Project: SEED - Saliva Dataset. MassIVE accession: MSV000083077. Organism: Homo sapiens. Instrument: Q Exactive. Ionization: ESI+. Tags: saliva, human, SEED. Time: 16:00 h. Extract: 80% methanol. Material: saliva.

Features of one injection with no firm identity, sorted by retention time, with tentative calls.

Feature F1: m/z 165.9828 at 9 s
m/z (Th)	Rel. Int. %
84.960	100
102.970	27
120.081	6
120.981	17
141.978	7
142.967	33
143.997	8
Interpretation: Likely inorganic or metal-containing ion. Confidence 0.80.

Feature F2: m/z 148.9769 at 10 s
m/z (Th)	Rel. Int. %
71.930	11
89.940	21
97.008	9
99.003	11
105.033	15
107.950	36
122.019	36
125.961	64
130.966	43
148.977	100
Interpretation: Likely iron adduct ion: FeC2H7NO3+. Confidence 0.97.

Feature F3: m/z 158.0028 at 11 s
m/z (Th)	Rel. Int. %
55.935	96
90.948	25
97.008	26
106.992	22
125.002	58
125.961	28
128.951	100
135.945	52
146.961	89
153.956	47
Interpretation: Likely inorganic or metal-containing ion. Confidence 0.80.

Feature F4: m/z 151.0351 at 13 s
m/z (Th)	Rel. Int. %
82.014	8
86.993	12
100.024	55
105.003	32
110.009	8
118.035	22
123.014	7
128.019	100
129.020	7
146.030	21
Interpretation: Likely magnesium adduct ion: MgC5H7N2O2+. Confidence 0.79.

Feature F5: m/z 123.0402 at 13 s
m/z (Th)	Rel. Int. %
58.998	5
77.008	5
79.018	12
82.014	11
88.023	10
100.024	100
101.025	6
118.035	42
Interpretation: Likely magnesium adduct ion: MgC4H7N2O+. Confidence 0.92.

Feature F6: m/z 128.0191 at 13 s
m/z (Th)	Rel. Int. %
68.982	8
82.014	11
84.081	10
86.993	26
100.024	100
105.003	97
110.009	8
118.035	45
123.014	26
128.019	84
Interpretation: Likely magnesium adduct ion: MgC3H6NO3+. Confidence 0.73.

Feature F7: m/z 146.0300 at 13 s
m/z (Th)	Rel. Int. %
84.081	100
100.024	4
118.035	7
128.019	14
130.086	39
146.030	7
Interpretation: Likely magnesium adduct ion: MgC3H8NO4+. Confidence 0.67.

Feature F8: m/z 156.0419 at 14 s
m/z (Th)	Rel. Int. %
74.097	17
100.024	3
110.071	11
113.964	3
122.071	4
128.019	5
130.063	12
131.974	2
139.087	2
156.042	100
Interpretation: Likely inorganic or metal-containing ion. This scan alone may not settle the call. Confidence 0.78.

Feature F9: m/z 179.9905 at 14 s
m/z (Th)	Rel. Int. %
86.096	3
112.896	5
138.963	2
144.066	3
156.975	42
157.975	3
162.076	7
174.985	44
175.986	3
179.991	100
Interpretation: Likely inorganic or metal-containing ion. Confidence 0.80.

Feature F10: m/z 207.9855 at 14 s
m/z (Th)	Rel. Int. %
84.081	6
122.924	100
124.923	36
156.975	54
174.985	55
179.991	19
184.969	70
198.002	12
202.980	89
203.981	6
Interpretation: Likely inorganic or metal-containing ion. Confidence 0.80.

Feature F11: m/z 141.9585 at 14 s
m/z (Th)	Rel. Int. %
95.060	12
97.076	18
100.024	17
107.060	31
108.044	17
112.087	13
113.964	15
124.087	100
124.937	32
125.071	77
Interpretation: Likely iron adduct ion: FeC3H4NO2+. This scan alone may not settle the call. Confidence 0.95.

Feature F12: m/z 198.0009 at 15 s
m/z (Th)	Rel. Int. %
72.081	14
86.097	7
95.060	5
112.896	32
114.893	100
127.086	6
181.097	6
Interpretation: No annotation.

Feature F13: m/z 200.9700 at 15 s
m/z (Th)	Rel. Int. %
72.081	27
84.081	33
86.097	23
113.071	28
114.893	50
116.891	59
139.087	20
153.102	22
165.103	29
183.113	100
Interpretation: Likely inorganic or metal-containing ion. This scan alone may not settle the call. Confidence 0.78.

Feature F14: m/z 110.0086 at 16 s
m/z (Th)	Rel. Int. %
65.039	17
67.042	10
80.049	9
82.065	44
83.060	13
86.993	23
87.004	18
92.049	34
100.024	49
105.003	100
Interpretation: Likely magnesium adduct ion: MgC3H4NO2+. Confidence 0.96.

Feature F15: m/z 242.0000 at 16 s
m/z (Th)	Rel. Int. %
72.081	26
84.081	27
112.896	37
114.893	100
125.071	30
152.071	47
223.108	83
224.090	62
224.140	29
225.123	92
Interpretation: Likely inorganic or metal-containing ion. This scan alone may not settle the call. Confidence 0.78.

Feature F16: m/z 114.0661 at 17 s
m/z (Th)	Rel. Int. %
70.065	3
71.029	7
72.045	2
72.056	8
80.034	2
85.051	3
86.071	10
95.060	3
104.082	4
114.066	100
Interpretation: Likely formula C4H7N3O ([M+H]+, ion C4H8N3O+).

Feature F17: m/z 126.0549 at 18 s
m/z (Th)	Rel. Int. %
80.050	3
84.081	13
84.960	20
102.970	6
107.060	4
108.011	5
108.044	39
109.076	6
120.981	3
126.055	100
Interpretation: Likely formula C6H7NO2 ([M+H]+, ion C6H8NO2+).

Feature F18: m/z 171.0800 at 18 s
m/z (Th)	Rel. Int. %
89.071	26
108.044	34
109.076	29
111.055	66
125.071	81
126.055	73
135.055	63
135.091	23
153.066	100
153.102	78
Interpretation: Not annotated.

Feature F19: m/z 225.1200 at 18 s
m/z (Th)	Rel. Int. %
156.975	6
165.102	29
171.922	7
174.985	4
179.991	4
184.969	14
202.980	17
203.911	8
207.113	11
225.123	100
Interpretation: No annotation.

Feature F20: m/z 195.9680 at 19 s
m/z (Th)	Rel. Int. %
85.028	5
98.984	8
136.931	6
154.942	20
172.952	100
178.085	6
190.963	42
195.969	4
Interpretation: Likely inorganic or metal-containing ion. This scan alone may not settle the call. Confidence 0.78.

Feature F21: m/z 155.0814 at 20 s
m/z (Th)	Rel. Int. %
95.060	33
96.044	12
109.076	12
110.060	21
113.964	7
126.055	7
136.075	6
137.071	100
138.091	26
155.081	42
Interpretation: Ion formula C7H11N2O2+; adduct and structure open. This scan alone may not settle the call. Confidence 0.98.
Annotated peaks: 95.060 C5H7N2+ loss of C2H4O2; 96.044 C5H6NO+ loss of C2H5NO; 109.076 C6H9N2+ loss of CH2O2; 110.060 C6H8NO+ loss of CH3NO; 126.055 C6H8NO2+ loss of CH3N; 137.071 C7H9N2O+ loss of H2O; 155.081 C7H11N2O2+ (precursor)

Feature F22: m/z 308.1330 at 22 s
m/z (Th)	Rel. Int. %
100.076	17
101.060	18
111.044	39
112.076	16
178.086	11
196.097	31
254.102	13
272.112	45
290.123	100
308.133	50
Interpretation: Likely formula C12H21NO8 ([M+H]+, ion C12H22NO8+). This scan alone may not settle the call. Confidence 0.73.
Annotated peaks: 100.076 C5H10NO+; 101.060 C5H9O2+; 111.044 C6H7O2+ loss of C6H15NO6; 112.076 C6H10NO+ loss of C6H12O7; 178.086 C10H12NO2+ loss of C2H10O6; 196.097 C10H14NO3+ loss of C2H8O5; 254.102 C12H16NO5+ loss of 3 H2O; 272.112 C12H18NO6+ loss of 2 H2O; 290.123 C12H20NO7+ loss of H2O; 308.133 C12H22NO8+ (precursor)

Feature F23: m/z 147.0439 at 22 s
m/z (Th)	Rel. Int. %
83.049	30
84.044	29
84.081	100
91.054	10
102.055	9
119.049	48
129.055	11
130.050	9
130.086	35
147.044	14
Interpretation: Precursor loses CO to 119.049. Fragments with one fitting formula: 91.054 C7H7+, 84.081 C5H10N+, 84.044 C4H6NO+, 83.049 C5H7O+. Possible markers: 84.081 (lysine or pipecolate immonium), 84.044 (glutamate or glutamine fragment).

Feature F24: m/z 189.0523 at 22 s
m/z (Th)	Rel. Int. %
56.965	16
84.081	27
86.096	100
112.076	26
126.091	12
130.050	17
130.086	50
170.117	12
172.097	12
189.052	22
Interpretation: Fragments with one fitting formula: 130.050 C5H8NO3+, 112.076 C6H10NO+, 84.081 C5H10N+. Possible markers: 84.081 (lysine or pipecolate immonium).

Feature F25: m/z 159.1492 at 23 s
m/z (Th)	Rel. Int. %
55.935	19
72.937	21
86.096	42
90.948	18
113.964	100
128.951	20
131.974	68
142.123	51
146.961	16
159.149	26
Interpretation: [M+H]+ of C8H18N2O, probably C3:0 Cadaverine, CCC(=O)NCCCCCN. Much of the strong signal is not assigned to this ion.

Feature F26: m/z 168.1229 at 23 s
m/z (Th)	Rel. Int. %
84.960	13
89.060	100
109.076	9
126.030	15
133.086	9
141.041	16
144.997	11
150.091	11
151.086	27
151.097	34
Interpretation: [M+NH4]+ of C6H14O4; best candidate, uncertain: Triethylene glycol, OCCOCCOCCO. Confidence 0.53.
Chance of each structure for C6H14O4 [M+NH4]+: Triethylene glycol, OCCOCCOCCO (53%); 1-[1-(1-hydroxyethoxy)ethoxy]ethanol, CC(O)OC(C)OC(C)O (3%); something else (44%)
Annotated peaks: 89.060 C4H9O2+ loss of C2H9NO2; 133.086 C6H13O3+ loss of H2O + NH3; 151.097 C6H15O4+ loss of NH3

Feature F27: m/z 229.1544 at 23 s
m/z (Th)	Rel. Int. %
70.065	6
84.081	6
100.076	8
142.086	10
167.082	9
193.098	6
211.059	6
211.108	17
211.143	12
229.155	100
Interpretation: Ion formula probably C11H21N2O3+. Confidence 0.71.
Annotated peaks: 70.065 C4H8N+ loss of C7H13NO3; 84.081 C5H10N+ loss of C6H11NO3; 100.076 C5H10NO+ loss of C6H11NO2; 142.086 C7H12NO2+ loss of C4H9NO; 167.082 C8H11N2O2+ loss of C3H10O; 211.143 C11H19N2O2+ loss of H2O; 229.155 C11H21N2O3+ (precursor)

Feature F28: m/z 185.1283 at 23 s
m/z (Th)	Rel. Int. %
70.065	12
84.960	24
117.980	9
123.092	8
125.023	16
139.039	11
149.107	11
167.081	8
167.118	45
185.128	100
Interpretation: Likely formula C9H16N2O2 ([M+H]+, ion C9H17N2O2+). Confidence 0.76.
Annotated peaks: 70.065 C4H8N+ loss of C5H9NO2; 123.092 C7H11N2+ loss of C2H6O2; 149.107 C9H13N2+ loss of 2 H2O; 167.118 C9H15N2O+ loss of H2O; 185.128 C9H17N2O2+ (precursor)

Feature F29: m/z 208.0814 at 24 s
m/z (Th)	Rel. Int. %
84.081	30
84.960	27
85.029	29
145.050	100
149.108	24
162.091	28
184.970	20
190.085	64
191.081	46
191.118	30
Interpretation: Ion formula probably C7H14NO6+.

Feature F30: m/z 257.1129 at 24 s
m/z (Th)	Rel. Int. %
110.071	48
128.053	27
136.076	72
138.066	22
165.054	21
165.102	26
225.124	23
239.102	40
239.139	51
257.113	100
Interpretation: Ion formula probably C11H17N2O5+. Confidence 0.77.
Chance of each structure for C11H13NO5 [M+NH4]+: O=C(CO)NC(Cc1ccc(O)cc1)C(=O)O (26%); something else (74%)
Annotated peaks: 136.076 C8H10NO+ loss of C3H7NO4; 165.054 C9H9O3+ loss of C2H8N2O2; 165.102 C9H13N2O+ loss of C2H4O4; 239.102 C11H15N2O4+ loss of H2O; 257.113 C11H17N2O5+ (precursor)
